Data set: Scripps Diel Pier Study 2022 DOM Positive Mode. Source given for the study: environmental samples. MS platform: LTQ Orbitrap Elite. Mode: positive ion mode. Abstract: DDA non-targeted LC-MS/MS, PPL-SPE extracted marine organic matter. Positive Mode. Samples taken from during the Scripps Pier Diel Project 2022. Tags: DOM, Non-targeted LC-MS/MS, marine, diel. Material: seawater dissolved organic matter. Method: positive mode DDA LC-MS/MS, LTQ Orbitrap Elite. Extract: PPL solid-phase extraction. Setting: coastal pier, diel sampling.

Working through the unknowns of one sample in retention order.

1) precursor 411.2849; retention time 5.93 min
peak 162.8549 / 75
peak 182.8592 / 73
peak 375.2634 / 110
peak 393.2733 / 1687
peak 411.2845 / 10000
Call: Best ion formula, uncertain: C22H39N2O5+.
Candidates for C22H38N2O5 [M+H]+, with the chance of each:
CCC1C2CC(O)CCC2NC2C1CN1C(O)C3COC(O)C(O)(CC)C3CC21 (0.11)
none of these (0.89)
Peak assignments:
m/z 375.2634 C22H35N2O3+ (loss of 2 H2O)
m/z 393.2733 C22H37N2O4+ (loss of H2O)
m/z 411.2845 precursor

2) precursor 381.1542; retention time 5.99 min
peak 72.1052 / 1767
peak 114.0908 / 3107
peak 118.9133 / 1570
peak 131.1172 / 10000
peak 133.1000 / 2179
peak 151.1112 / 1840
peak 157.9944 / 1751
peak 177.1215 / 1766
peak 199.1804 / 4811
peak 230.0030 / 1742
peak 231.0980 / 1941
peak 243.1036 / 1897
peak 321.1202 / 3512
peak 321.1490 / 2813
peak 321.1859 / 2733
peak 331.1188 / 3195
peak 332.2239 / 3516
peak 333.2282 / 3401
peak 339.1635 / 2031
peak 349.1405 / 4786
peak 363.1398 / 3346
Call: By mass alone: 151.1112 C10H15O+, 131.1172 C6H15N2O+, 114.0908 C6H12NO+. No confident formula. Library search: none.

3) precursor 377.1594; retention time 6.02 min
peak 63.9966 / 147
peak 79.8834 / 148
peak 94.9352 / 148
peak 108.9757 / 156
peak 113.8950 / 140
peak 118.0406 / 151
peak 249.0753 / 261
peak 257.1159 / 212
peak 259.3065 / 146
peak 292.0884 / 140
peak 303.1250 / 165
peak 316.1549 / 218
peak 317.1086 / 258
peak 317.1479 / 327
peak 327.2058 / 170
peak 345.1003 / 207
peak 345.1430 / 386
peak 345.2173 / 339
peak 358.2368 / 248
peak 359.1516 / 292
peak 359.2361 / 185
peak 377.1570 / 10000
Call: Composition C20H25O7+; not identified further. A better scan would help confirm this.

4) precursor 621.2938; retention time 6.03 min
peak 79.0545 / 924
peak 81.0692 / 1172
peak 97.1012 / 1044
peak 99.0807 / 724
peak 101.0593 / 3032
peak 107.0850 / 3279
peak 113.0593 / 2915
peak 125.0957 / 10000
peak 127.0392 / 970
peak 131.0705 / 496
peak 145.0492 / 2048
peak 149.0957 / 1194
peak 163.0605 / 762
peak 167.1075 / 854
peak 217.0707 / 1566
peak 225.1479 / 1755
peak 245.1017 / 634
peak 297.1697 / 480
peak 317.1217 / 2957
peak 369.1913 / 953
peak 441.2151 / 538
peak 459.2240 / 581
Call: By mass alone: 149.0957 C10H13O+, 145.0492 C6H9O4+, 125.0957 C8H13O+, 113.0593 C6H9O2+, 107.0850 C8H11+, 101.0593 C5H9O2+, 99.0807 C6H11O+, 97.1012 C7H13+, 81.0692 C6H9+, 79.0545 C6H7+. No confident formula. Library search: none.

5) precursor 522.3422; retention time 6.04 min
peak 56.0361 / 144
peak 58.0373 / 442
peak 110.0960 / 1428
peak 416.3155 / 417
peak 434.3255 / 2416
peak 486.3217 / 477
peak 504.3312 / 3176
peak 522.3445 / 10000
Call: Precursor loses H2O to 504.3312. By mass alone: 110.0960 C7H12N+. No confident formula. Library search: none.

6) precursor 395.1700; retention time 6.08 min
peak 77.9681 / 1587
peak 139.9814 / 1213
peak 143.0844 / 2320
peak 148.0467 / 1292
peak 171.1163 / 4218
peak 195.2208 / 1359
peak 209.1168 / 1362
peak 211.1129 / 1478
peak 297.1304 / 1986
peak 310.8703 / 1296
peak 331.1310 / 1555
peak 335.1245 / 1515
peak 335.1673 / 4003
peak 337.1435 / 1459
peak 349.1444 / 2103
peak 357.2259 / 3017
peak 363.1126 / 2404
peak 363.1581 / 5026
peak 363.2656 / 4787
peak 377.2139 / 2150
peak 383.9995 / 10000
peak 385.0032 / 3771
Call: Best ion formula, uncertain: C20H27O8+. This ion alone may not settle the call.

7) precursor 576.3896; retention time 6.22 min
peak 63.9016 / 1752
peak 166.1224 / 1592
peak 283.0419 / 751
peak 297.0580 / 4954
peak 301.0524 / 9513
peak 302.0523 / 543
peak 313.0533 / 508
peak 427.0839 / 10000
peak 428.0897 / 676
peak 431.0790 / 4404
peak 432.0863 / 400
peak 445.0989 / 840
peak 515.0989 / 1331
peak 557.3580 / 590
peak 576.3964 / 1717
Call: Best ion formula, uncertain: C33H54NO7+. A better scan would help confirm this.

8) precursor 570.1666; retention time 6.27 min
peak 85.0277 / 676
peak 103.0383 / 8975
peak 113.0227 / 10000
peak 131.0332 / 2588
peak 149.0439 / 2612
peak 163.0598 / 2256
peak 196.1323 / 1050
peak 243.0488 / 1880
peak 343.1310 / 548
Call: Likely formula C21H28O17 ([M+NH4]+, ion C21H32NO17+). Class: Carboxylic acids and derivatives.
Peak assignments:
m/z 85.0277 C4H5O2+
m/z 103.0383 C4H7O3+
m/z 113.0227 C5H5O3+
m/z 131.0332 C5H7O4+
m/z 149.0439 C5H9O5+
m/z 163.0598 C6H11O5+
m/z 196.1323 C11H18NO2+
m/z 243.0488 C10H11O7+

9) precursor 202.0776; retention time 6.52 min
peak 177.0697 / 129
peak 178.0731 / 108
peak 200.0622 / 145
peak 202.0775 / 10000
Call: Probably not a sample metabolite as such: calcium adduct ion, CaC10H14N2+.

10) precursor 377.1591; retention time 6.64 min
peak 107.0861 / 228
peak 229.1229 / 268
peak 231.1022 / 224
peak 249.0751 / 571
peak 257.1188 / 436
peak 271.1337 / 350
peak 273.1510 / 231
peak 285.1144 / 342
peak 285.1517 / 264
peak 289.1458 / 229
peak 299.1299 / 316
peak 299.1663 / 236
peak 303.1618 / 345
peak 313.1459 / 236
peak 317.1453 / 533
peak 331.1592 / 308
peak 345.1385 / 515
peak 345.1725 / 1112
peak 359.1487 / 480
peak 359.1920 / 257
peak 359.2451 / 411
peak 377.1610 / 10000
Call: Precursor loses H2O to 359.1487. No confident formula. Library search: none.

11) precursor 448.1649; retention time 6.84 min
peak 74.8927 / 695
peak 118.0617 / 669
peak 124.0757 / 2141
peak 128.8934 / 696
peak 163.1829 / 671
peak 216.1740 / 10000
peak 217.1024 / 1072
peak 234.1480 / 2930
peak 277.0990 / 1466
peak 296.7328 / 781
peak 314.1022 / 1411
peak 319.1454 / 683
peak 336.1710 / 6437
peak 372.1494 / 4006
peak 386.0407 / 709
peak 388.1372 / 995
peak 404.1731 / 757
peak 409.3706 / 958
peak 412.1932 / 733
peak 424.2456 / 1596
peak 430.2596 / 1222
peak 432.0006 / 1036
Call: By mass alone: 124.0757 C7H10NO+. No confident formula. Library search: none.

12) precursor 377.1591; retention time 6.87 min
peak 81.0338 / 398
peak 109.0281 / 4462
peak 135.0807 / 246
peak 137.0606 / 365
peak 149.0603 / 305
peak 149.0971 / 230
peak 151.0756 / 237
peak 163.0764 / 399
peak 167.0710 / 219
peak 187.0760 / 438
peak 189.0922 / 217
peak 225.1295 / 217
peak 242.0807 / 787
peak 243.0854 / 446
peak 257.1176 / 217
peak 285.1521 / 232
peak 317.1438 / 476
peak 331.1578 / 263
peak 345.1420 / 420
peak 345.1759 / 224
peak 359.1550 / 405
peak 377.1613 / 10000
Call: Composition C20H25O7+; not identified further. A better scan would help confirm this.
Candidates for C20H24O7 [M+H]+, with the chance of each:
Diosbulbin A, COC(=O)C1CC(O)CC2C1C1CC3(OC(c4ccoc4)CC23C)C(=O)O1 (0.08)
Diosbulbin F, COC(=O)C1CC(O)CC2C1C(=O)CC1C(=O)OC(c3ccoc3)CC12C (0.03)
none of these (0.89)
Peak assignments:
m/z 81.0338 C5H5O+
m/z 109.0281 C6H5O2+
m/z 135.0807 C9H11O+
m/z 151.0756 C9H11O2+
m/z 243.0854 C11H15O6+
m/z 377.1613 precursor

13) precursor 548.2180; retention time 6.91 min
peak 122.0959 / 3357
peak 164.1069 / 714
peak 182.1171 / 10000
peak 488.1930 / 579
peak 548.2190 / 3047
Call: Tentative formulas, best first: C20H38NO16+ 0.77. Assuming C20H38NO16+: fragments: 182.1171 C10H16NO2+, 164.1069 C10H14NO+, 122.0959 C8H12N+. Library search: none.

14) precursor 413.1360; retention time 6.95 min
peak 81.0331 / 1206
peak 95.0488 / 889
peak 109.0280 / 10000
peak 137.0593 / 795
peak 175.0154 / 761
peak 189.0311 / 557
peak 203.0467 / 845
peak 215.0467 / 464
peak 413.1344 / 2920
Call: Tentative formulas, best first: C19H26O8P+ 0.78; C20H26ClO7+ 0.13. If right, neutral C19H25O8P, [M+H]+. Assuming C19H26O8P+: main product ions: 215.0467 C9H12O4P+, 203.0467 C8H12O4P+, 189.0311 C7H10O4P+, 175.0154 C6H8O4P+, 137.0593 C8H9O2+, 109.0280 C6H5O2+, 95.0488 C6H7O+, 81.0331 C5H5O+. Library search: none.

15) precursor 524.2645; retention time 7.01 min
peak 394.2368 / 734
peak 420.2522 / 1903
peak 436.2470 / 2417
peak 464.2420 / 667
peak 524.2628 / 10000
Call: Best ion formula, uncertain: C30H38NO7+.
Peak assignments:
m/z 394.2368 C25H32NO3+
m/z 420.2522 C27H34NO3+
m/z 436.2470 C27H34NO4+ (loss of C3H4O3)
m/z 464.2420 C28H34NO5+ (loss of C2H4O2)
m/z 524.2628 precursor

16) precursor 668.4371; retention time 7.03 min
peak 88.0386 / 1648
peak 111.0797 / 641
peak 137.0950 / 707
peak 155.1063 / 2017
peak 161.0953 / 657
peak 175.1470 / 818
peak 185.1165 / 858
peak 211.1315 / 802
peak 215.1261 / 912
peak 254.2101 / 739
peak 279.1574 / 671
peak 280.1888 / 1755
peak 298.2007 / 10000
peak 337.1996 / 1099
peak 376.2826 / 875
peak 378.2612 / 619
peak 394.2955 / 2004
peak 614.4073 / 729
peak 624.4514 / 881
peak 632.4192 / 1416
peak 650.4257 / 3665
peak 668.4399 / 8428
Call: Precursor loses H2O to 650.4257. By mass alone: 155.1063 C9H15O2+, 111.0797 C7H11O+, 88.0386 C3H6NO2+. No confident formula. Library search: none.

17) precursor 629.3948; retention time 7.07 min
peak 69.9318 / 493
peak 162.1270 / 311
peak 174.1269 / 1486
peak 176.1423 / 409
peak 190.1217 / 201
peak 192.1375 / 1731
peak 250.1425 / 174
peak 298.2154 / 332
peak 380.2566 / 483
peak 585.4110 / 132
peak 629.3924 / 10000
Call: By mass alone: 174.1269 C12H16N+, 162.1270 C11H16N+. Tentative formulas, best first: C39H53N2O5+ 0.17. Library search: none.

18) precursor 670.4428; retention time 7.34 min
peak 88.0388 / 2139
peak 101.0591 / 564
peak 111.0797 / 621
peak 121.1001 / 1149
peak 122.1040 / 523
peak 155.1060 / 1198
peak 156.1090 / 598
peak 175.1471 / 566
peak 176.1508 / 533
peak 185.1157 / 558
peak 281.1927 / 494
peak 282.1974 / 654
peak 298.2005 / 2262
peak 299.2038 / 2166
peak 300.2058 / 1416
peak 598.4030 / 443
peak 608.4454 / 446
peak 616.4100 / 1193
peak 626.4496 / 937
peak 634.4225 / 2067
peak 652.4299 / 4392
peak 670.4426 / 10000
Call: Best ion formula, uncertain: C36H62NO10+. What was isolated is the M+2 isotope of that ion.

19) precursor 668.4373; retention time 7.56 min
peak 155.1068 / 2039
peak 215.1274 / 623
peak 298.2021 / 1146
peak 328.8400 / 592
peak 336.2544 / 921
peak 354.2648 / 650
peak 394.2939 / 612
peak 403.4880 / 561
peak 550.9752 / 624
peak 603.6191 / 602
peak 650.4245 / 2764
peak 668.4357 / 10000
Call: Best ion formula, uncertain: C36H62NO10+. A better scan would help confirm this.
Peak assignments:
m/z 155.1068 C9H15O2+
m/z 215.1274 C11H19O4+
m/z 394.2939 C23H40NO4+
m/z 650.4245 C36H60NO9+ (loss of H2O)
m/z 668.4357 precursor

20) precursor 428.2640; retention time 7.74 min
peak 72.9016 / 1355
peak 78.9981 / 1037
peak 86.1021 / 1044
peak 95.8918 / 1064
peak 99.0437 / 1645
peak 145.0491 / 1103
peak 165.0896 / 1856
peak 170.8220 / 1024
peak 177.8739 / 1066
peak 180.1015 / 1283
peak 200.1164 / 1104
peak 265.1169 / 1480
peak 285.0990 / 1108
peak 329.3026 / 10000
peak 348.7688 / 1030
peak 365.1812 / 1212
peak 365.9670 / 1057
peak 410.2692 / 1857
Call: Best ion formula, uncertain: C22H38NO7+. A better scan would help confirm this.

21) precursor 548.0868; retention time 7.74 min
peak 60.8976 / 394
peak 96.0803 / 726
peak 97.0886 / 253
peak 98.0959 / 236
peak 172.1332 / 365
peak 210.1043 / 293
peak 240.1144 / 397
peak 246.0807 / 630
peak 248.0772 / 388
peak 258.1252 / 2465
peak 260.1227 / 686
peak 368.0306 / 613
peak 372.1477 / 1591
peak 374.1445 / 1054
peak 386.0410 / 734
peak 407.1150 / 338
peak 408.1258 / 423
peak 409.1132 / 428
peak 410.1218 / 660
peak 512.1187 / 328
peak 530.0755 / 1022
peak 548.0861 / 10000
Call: Precursor loses H2O to 530.0755. By mass alone: 172.1332 C9H18NO2+, 98.0959 C6H12N+, 96.0803 C6H10N+. No confident formula. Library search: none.

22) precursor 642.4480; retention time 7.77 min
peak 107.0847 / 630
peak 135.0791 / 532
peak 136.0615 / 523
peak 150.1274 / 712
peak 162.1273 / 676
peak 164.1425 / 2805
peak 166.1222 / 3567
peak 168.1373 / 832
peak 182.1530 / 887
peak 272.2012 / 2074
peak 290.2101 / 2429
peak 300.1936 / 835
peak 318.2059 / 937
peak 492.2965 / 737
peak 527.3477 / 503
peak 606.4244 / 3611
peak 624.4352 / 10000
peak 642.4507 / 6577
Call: Precursor loses H2O to 624.4352, 2 H2O to 606.4244. By mass alone: 168.1373 C10H18NO+, 166.1222 C10H16NO+, 164.1425 C11H18N+, 162.1273 C11H16N+, 150.1274 C10H16N+, 136.0615 C5H6N5+, 107.0847 C8H11+. No confident formula. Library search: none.
